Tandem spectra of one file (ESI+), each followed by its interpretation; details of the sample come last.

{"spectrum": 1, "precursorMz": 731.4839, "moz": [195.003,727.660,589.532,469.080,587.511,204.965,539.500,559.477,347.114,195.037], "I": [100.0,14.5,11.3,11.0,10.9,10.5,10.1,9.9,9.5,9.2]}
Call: Likely formula C37H73O10P ([M+Na]+, ion C37H73NaO10P+). Class: Glycerophospholipids. A better scan would help confirm this. Eluted at 12.0 min.
Peak formulas, by exact mass: 539.500 = C34H67O4+ loss of C3H6NaO6P; 195.003 = C3H9NaO6P+

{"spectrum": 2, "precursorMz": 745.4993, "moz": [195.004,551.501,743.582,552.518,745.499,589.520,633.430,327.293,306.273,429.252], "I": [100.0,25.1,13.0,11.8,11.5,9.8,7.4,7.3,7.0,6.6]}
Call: Tentative composition C38H75NaO10P+. Eluted at 12.1 min.

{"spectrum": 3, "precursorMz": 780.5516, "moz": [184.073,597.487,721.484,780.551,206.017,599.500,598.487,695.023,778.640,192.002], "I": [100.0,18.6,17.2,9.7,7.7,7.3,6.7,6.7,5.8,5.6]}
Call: Likely formula C44H78NO8P ([M+H]+, ion C44H79NO8P+). Class: Glycerophospholipids. Eluted at 12.1 min.
Peak formulas, by exact mass: 780.551 = precursor; 599.500 = C39H67O4+ loss of C5H12NO4P; 184.073 = C5H15NO4P+

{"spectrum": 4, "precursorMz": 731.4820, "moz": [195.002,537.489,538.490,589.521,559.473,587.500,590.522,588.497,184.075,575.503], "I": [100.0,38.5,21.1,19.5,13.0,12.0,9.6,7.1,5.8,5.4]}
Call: Likely formula C37H73O10P ([M+Na]+, ion C37H73NaO10P+). Class: Glycerophospholipids. Eluted at 12.1 min.
Peak formulas, by exact mass: 587.500 = C36H68NaO4+ loss of CH5O6P; 559.473 = C36H63O4+ loss of CH10NaO6P; 537.489 = C34H65O4+ loss of C3H8NaO6P; 195.002 = C3H9NaO6P+

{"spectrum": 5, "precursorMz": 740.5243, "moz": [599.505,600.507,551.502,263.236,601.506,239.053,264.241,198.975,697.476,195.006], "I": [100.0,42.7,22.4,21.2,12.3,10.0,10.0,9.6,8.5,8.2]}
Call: Likely formula C41H74NO8P ([M+H]+, ion C41H75NO8P+). Class: Glycerophospholipids. Eluted at 12.1 min.
Peak formulas, by exact mass: 697.476 = C39H70O8P+ loss of C2H5N; 599.505 = C39H67O4+ loss of C2H8NO4P; 551.502 = C35H67O4+ loss of C6H8NO4P; 263.236 = C18H31O+

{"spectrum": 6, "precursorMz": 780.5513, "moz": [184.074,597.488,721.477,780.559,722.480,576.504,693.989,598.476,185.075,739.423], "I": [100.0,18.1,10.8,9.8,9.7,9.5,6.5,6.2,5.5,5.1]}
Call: Probably PC 36:5, C44H78NO8P, as [M+H]+. Eluted at 12.1 min.
Peak formulas, by exact mass: 780.559 = precursor; 721.477 = C41H70O8P+ loss of C3H9N; 597.488 = C39H65O4+ loss of C5H14NO4P; 184.074 = C5H15NO4P+

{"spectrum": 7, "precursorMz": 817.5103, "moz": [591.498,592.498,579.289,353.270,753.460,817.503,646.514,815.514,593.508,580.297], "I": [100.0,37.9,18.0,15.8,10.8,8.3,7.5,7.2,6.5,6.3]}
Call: A weak lead: SQDG 32:0, C41H78O12S, [M+Na]+. Eluted at 12.1 min.
Peak formulas, by exact mass: 817.503 = precursor; 353.270 = C21H37O4+

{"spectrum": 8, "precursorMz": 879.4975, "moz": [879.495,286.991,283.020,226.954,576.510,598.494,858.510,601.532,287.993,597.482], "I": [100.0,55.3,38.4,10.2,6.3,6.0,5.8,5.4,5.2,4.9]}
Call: Tentative composition C45H77NaO13P+. Eluted at 12.1 min.

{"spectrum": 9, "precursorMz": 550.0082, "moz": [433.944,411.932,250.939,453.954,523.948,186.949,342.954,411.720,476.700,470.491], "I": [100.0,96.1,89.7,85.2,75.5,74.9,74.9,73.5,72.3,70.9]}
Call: Likely inorganic or metal-containing ion. Eluted at 12.3 min.

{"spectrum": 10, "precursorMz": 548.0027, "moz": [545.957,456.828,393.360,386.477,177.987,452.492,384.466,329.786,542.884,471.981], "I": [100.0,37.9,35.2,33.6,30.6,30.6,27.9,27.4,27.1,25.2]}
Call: Likely inorganic or metal-containing ion. Eluted at 12.4 min.

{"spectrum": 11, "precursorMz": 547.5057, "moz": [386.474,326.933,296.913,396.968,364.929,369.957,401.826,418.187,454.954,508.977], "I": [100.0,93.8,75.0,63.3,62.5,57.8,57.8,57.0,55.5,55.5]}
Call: Likely inorganic or metal-containing ion. Eluted at 12.8 min.

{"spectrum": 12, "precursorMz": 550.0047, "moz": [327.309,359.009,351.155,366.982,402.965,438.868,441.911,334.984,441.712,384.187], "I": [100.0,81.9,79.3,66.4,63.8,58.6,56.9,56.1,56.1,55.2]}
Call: Likely inorganic or metal-containing ion. Eluted at 12.8 min.

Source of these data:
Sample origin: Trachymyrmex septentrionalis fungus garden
Instrument: maXis
Study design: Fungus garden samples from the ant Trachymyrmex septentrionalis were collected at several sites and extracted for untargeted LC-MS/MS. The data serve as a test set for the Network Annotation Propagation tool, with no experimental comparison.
Material: fungus garden
Extract: dichloromethane/methanol
Method: C18 reversed phase, ESI, maXis Q-TOF
Dataset: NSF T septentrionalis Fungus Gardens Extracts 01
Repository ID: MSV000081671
